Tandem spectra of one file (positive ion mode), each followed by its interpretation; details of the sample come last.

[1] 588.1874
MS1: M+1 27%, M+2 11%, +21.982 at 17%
110.073, 0.102;
122.072, 0.733 "C6H8N3+";
123.079, 0.297 "C6H9N3+•";
129.102, 0.112 "C6H13N2O+";
136.063, 1.000 "C5H6N5+";
161.992, 0.143;
162.023, 0.155 "C5H8NO3S+";
166.009, 0.167;
169.991, 0.265 "C6H4NO3S+";
180.089, 0.299 "C7H10N5O+";
231.047, 0.160;
249.059, 0.175;
265.932, 0.109;
281.113, 0.103;
283.121, 0.279;
288.065, 0.332;
300.111, 0.146;
306.179, 0.100;
315.090, 0.155;
315.096, 0.321;
340.200, 0.214;
348.070, 0.114;
425.073, 0.121;
426.952, 0.126;
442.206, 0.119;
459.147, 0.749 "C17H27N6O5S2+";
460.151, 0.107;
476.747, 0.119;
487.268, 0.112;
495.143, 0.199 "C20H25N5O8S+•";
499.711, 0.252;
526.271, 0.119;
528.630, 0.117;
567.795, 0.126;
579.762, 0.119;
588.188, 0.993 "precursor"
Which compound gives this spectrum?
C22H34N7O8S2+; most likely C22H33N7O8S2 as [M+H]+. No structure assigned. This scan alone may not settle the call. Confidence 0.81. RT 3.7 min. Energy setting: 15.
Candidates for C22H33N7O8S2 [M+H]+, with the chance of each: CC(=C(CCO)SSCC(NC(=O)CCC(N)C(=O)O)C(=O)NCC(=O)O)N(C=O)Cc1cnc(C)nc1N (in silico), p=0.12 | something else, p=0.88

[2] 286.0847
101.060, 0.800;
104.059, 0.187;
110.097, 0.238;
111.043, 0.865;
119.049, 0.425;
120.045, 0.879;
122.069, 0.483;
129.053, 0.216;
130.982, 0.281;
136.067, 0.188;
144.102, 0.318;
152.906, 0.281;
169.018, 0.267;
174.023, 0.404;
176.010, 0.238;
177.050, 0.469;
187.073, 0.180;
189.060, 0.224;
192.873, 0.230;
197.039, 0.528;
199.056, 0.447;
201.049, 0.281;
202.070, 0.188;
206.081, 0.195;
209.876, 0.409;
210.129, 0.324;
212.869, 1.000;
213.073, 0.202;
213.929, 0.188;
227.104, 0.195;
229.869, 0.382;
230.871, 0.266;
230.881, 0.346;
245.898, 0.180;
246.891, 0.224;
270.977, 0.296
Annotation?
Fragments with one fitting formula: 110.097 C7H12N+, 101.060 C5H9O2+. RT 3.8 min. Energy setting: 15.

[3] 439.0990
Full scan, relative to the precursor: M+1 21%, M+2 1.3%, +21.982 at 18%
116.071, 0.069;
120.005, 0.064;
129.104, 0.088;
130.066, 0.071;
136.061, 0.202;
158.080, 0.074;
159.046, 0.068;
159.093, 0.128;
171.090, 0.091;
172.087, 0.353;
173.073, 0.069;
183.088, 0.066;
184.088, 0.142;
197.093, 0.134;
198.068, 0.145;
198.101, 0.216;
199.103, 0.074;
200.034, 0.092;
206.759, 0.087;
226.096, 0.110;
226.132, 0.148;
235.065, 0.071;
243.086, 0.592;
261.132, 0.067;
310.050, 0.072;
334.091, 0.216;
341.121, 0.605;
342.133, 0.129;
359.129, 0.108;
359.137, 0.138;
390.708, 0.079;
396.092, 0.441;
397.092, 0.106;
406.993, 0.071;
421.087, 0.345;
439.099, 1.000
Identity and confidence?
Precursor loses C2H2O to 397.092. Fragments with one fitting formula: 172.087 C10H10N3+, 116.071 C5H10NO2+. RT 3.9 min. Energy setting: 15.

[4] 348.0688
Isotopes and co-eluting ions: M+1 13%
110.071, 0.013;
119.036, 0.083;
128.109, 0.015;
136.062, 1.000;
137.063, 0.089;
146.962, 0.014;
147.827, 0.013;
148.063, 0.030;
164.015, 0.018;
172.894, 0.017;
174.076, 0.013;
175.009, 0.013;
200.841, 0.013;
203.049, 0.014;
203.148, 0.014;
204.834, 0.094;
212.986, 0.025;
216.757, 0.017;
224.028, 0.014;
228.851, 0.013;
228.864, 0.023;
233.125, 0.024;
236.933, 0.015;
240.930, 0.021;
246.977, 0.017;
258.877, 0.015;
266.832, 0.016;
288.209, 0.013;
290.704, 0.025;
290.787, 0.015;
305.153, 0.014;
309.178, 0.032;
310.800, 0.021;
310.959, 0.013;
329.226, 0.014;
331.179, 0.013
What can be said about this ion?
C10H15N5O7P+; most likely C10H14N5O7P as [M+H]+. No structure assigned. Likely class: Purine nucleotides. Confidence 0.87. RT 3.9 min. Energy setting: 15.
Candidates for C10H14N5O7P [M+H]+, with the chance of each: 2'-Deoxyguanosine 5'-monophosphate, Nc1nc(O)c2ncn(C3CC(O)C(COP(=O)(O)O)O3)c2n1, p=0.07 | 2'-Adenylic acid, Nc1ncnc2c1ncn2C1OC(CO)C(O)C1OP(=O)(O)O, p=0.03 | N=c1ncn(C2OC(COP(=O)(O)O)C(O)C2O)c2nc[nH]c12, p=0.03 | something else, p=0.87

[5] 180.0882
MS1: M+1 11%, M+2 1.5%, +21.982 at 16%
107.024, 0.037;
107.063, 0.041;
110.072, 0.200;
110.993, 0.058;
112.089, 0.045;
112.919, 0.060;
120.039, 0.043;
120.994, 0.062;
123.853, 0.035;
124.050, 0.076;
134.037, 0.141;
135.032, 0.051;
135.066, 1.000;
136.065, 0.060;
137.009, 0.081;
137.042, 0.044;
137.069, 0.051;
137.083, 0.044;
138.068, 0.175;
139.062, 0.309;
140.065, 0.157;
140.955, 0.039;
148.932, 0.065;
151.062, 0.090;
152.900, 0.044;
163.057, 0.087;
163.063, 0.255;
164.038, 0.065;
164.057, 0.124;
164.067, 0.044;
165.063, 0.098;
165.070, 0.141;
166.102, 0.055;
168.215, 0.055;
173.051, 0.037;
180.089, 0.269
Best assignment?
Tentative composition C7H10N5O+. This scan alone may not settle the call. RT 3.9 min. Energy setting: 15.

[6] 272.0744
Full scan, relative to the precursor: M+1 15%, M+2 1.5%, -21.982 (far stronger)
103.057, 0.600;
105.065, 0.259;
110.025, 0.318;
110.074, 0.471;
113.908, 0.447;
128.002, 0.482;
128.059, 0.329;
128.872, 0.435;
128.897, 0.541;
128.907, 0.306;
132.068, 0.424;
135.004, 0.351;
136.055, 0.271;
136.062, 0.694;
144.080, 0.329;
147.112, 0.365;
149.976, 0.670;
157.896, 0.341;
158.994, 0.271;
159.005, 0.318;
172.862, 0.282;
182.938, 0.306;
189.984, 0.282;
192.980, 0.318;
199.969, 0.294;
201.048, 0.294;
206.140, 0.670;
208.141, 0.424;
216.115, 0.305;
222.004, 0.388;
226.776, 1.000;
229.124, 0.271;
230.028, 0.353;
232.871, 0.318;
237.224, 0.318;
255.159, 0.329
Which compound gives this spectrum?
Tentative composition C10H11N5NaO3+. This ion alone may not settle the call. Some main peaks are unassigned, so the spectrum may be mixed. RT 4.0 min. Energy setting: 15.

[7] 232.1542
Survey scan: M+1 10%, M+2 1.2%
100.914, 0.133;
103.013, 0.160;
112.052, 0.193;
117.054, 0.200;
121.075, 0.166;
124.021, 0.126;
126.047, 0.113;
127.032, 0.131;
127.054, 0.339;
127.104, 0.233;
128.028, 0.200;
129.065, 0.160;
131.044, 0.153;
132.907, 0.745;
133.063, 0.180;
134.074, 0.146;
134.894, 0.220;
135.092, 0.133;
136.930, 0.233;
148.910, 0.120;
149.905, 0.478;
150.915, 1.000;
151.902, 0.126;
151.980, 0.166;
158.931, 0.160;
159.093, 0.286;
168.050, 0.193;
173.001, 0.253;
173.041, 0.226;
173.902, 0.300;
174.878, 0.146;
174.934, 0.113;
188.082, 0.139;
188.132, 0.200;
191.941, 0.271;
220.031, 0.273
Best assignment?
Fragments with one fitting formula: 135.092 C8H11N2+. RT 4.1 min. Energy setting: 15.

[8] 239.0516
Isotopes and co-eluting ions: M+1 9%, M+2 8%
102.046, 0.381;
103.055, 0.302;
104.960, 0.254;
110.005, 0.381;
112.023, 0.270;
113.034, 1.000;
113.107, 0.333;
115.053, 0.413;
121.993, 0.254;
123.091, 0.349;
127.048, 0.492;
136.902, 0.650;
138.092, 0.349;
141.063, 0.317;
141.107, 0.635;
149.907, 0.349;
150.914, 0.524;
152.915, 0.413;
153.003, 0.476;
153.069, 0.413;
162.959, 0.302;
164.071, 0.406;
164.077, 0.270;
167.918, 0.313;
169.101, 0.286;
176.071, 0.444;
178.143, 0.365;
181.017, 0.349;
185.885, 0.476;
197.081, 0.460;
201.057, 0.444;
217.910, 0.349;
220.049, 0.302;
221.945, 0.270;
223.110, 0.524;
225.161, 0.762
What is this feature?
Unknown. RT 4.3 min. Energy setting: 15.

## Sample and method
Instrument: Waters SYNAPT G2-S
